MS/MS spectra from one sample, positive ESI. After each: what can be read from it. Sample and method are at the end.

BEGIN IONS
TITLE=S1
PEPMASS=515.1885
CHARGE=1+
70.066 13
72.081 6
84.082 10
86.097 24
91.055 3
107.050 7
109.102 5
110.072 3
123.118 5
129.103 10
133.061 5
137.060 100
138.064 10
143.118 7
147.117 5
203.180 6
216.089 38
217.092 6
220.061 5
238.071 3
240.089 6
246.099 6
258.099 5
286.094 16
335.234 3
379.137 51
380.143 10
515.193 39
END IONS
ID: By mass alone: 129.103 C6H13N2O+, 107.050 C7H7O+, 86.097 C5H12N+, 84.082 C5H10N+, 72.081 C4H10N+. Retention time: 430 s.

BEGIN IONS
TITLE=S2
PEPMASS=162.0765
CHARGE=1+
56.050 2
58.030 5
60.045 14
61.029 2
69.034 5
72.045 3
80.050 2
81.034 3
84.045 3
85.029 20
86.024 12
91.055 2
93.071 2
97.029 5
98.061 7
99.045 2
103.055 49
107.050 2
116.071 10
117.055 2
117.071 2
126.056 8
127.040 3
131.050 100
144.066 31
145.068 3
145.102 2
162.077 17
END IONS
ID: The ion is C6H12NO4+. Some main peaks are unassigned, so the spectrum may be mixed. Retention time: 429 s.

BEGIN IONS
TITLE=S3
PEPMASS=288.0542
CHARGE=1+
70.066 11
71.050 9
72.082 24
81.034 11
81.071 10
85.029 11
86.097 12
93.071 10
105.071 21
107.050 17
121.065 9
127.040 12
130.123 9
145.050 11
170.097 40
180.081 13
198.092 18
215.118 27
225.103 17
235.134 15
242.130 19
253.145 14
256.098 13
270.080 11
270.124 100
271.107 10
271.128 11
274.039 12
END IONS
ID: By mass alone: 145.050 C6H9O4+, 127.040 C6H7O3+, 121.065 C8H9O+, 107.050 C7H7O+, 105.071 C8H9+, 93.071 C7H9+, 86.097 C5H12N+, 85.029 C4H5O2+, 81.071 C6H9+, 81.034 C5H5O+. Retention time: 429 s.

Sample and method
Sample origin: Cyrtopodium glutiniferum
Mass spectrometer: Q Exactive Plus
Preparation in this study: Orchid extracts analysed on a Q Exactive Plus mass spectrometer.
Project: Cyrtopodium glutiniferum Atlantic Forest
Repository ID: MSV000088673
